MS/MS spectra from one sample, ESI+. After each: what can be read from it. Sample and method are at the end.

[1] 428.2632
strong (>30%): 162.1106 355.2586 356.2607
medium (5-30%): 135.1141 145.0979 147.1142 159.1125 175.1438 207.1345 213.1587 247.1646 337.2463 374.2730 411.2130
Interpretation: Unassigned. It comes off at 367 s.

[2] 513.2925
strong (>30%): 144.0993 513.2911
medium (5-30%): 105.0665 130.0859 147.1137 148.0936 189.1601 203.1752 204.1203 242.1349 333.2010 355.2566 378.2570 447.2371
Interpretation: Unassigned. It comes off at 370 s.

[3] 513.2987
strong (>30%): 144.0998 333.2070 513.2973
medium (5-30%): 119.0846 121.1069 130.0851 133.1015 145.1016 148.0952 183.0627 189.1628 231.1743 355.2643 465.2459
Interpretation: By mass alone: 148.0952 C6H14NO3+, 133.1015 C10H13+, 119.0846 C9H11+. It comes off at 371 s.

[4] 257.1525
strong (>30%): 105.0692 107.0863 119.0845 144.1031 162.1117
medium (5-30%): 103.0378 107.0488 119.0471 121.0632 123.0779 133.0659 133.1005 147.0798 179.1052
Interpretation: Losses from the precursor: C6H6 to 179.1052. By mass alone: 133.1005 C10H13+, 119.0845 C9H11+, 105.0692 C8H9+. It comes off at 371 s.

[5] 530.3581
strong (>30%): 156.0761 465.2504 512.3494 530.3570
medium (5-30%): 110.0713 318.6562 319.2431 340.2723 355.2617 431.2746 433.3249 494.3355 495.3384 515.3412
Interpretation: [M+H]+ of C30H47N3O5; probably His-CDCA, CC(CCC(=O)NC(Cc1cnc[nH]1)C(=O)O)C1CCC2C3C(O)CC4CC(O)CCC4(C)C3CCC12C or a near isomer. Likely class: Steroids and steroid derivatives. (p = 0.76). It comes off at 374 s.
Fragment ions: 110.0713: C5H8N3+; 156.0761: C6H10N3O2+; 340.2723: C22H34N3+ (loss of C8H14O5); 355.2617: C24H35O2+ (loss of C6H13N3O3); 431.2746: C26H39O5+ (loss of C4H9N3); 494.3355: C30H44N3O3+ (loss of 2 H2O); 512.3494: C30H46N3O4+ (loss of H2O); 530.3570: C30H48N3O5+ (precursor)
Candidates for C30H47N3O5 [M+H]+, with the chance of each: CC(CCC(=O)O)C1CCC2C3C(O)CC4CC(NC(Cc5cnc[nH]5)C(=O)O)CCC4(C)C3CCC12C, p=27%; His-CDCA, CC(CCC(=O)NC(Cc1cnc[nH]1)C(=O)O)C1CCC2C3C(O)CC4CC(O)CCC4(C)C3CCC12C, p=5%; other, p=68%

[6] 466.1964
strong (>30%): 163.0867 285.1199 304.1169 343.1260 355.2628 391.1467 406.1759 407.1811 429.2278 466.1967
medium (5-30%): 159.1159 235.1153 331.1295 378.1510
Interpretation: Losses from the precursor: C2H4O2 to 406.1759. By mass alone: 159.1159 C12H15+. It comes off at 374 s.

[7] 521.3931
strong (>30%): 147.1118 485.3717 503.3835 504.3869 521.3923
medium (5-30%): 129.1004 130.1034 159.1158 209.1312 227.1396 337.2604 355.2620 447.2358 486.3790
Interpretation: [M+H]+ of C30H52N2O5; probably Lys-DCA, CC(CCC(=O)NC(CCCCN)C(=O)O)C1CCC2C3CCC4CC(O)CCC4(C)C3CC(O)C12C or a near isomer. Likely class: Steroids and steroid derivatives. (p = 0.73). It comes off at 377 s.
Fragment ions: 147.1118: C6H15N2O2+; 159.1158: C12H15+; 209.1312: C16H17+; 337.2604: C20H35NO3+•; 485.3717: C30H49N2O3+ (loss of 2 H2O); 486.3790: C30H50N2O3+•; 503.3835: C30H51N2O4+ (loss of H2O); 521.3923: C30H53N2O5+ (precursor)
Candidates for C30H52N2O5 [M+H]+, with the chance of each: Lys-DCA, CC(CCC(=O)NC(CCCCN)C(=O)O)C1CCC2C3CCC4CC(O)CCC4(C)C3CC(O)C12C, p=11%; Lys-CDCA, CC(CCC(=O)NC(CCCCN)C(=O)O)C1CCC2C3C(O)CC4CC(O)CCC4(C)C3CCC12C, p=7%; CC(CCC(=O)NC(CCCCN)C(=O)O)C1CCC2C3C(O)CC4CCCCC4(C)C3CC(O)C12C (in silico), p=5%; CC(CCC(=O)NCCCCC(N)C(=O)O)C1CCC2C3C(O)CC4CC(O)CCC4(C)C3CCC12C (in silico), p=3%; other, p=74%

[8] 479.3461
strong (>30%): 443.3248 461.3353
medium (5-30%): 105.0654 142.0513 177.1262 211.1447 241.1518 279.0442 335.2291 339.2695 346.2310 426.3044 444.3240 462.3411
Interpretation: Ion C27H47N2O5+, likely [M+H]+ of C27H46N2O5; structure open. It comes off at 377 s.

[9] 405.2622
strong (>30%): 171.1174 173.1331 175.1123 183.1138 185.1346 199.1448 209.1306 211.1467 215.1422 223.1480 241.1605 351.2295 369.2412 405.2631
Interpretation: Ion formula C24H37O5+; adduct and structure open. It comes off at 381 s.

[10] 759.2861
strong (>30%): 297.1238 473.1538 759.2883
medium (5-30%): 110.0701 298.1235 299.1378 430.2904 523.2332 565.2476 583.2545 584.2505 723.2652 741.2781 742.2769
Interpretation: Losses from the precursor: 2 H2O to 723.2652, C6H8O6 to 583.2545. Ranked ion formulas (unconfirmed): C37H45F2N4O9S+ 0.83; C39H43N4O12+ 0.17. If right, neutral C37H44F2N4O9S, [M+H]+. If C37H45F2N4O9S+: fragments: 741.2781 C37H43F2N4O8S+, 723.2652 C37H41F2N4O7S+, 110.0701 C5H8N3+. It comes off at 382 s.

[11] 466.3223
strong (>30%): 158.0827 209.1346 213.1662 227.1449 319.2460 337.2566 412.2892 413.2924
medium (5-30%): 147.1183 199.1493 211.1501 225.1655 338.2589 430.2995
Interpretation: Losses from the precursor: 2 H2O to 430.2995, 3 H2O to 412.2892. It comes off at 383 s.

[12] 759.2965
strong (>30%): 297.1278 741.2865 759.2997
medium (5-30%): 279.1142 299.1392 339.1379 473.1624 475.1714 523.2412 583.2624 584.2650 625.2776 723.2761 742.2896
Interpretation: Losses from the precursor: H2O to 741.2865, 2 H2O to 723.2761, C6H8O6 to 583.2624. Ranked ion formulas (unconfirmed): C37H47N2O15+ 0.15. It comes off at 383 s.

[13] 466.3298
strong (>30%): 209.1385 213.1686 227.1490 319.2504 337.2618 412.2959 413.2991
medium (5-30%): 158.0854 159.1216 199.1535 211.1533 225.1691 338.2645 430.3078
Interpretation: Losses from the precursor: 2 H2O to 430.3078, 3 H2O to 412.2959. It comes off at 384 s.

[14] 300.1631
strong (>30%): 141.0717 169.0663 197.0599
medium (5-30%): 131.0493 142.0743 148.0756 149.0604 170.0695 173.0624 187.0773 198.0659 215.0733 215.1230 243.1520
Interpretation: No confident match or formula. It comes off at 386 s.

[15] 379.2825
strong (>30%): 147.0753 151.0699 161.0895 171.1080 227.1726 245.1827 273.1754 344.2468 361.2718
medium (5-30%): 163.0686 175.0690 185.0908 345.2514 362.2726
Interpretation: Tentative composition C23H39O4+. This scan alone may not settle the call. Much of the strong signal is not assigned to this ion. It comes off at 389 s.

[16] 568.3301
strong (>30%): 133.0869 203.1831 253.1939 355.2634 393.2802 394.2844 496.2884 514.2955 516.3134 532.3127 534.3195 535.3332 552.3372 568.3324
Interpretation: Losses from the precursor: 3 H2O to 514.2955. It comes off at 390 s.

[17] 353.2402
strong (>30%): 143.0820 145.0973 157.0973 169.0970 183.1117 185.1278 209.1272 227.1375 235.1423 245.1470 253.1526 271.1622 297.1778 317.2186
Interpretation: Losses from the precursor: 2 H2O to 317.2186, C4H8 to 297.1778. It comes off at 392 s.

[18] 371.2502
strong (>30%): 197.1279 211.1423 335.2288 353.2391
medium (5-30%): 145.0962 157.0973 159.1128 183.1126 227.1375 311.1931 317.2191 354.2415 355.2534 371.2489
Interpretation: Losses from the precursor: H2O to 353.2391, 2 H2O to 335.2288, 3 H2O to 317.2191. By mass alone: 145.0962 C6H13N2O2+. It comes off at 393 s.

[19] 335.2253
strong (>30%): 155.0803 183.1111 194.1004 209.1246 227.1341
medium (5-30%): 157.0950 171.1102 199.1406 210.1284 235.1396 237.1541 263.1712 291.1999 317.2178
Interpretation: Not annotated. It comes off at 397 s.

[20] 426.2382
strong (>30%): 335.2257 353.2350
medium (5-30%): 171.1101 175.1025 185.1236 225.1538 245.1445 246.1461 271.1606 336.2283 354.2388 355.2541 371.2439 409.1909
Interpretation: Unassigned. It comes off at 397 s.

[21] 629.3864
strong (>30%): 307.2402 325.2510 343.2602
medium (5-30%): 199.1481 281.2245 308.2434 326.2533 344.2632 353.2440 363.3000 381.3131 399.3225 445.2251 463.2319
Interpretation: Unknown. It comes off at 399 s.

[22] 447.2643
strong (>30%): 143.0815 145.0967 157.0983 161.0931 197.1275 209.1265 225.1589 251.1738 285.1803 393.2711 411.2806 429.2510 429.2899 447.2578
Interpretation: Losses from the precursor: H2O to 429.2510. It comes off at 403 s.

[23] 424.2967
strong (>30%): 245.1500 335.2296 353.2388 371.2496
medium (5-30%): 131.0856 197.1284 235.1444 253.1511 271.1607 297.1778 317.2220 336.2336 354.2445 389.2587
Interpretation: Losses from the precursor: H2O + NH3 to 389.2587. By mass alone: 131.0856 C10H11+. It comes off at 404 s.

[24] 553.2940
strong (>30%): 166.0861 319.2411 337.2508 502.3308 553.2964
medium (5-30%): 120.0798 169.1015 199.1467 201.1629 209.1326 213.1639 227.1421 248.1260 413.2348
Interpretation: By mass alone: 169.1015 C13H13+, 120.0798 C8H10N+. It comes off at 405 s.

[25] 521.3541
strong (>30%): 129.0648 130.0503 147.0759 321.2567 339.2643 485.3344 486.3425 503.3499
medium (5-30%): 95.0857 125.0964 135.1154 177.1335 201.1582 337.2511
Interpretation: By mass alone: 130.0503 C5H8NO3+, 129.0648 C5H9N2O2+, 125.0964 C8H13O+, 95.0857 C7H11+. It comes off at 406 s.

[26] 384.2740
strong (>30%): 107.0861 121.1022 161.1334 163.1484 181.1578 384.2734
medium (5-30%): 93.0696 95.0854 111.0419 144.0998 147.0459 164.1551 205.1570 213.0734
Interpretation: Tentative composition C21H38NO5+. It comes off at 410 s.

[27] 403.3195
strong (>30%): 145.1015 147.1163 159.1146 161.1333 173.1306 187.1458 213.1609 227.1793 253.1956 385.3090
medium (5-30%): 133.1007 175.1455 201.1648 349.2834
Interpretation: Ion formula C26H43O3+; adduct and structure open. This scan alone may not settle the call. It comes off at 413 s.

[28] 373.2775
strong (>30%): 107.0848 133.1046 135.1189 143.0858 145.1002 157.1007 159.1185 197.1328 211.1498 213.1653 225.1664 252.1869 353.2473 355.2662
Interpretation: Losses from the precursor: H2O to 355.2662. By mass alone: 157.1007 C12H13+, 145.1002 C11H13+, 143.0858 C11H11+, 107.0848 C8H11+. Ranked ion formulas (unconfirmed): C21H41O3S+ 0.35. It comes off at 416 s.

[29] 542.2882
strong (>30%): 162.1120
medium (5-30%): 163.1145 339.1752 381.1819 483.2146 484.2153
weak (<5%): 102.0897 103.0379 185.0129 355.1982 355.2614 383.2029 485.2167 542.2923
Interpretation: Losses from the precursor: C3H9N to 483.2146. Ranked ion formulas (unconfirmed): C26H44N3O7S+ 0.10. It comes off at 419 s.

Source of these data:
Species: Homo sapiens
Instrument: maXis
Preparation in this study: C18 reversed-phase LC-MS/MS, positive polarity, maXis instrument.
Material: stool
Method: C18 LC-MS/MS, positive mode, maXis
Clinical group: inflammatory bowel disease
Dataset: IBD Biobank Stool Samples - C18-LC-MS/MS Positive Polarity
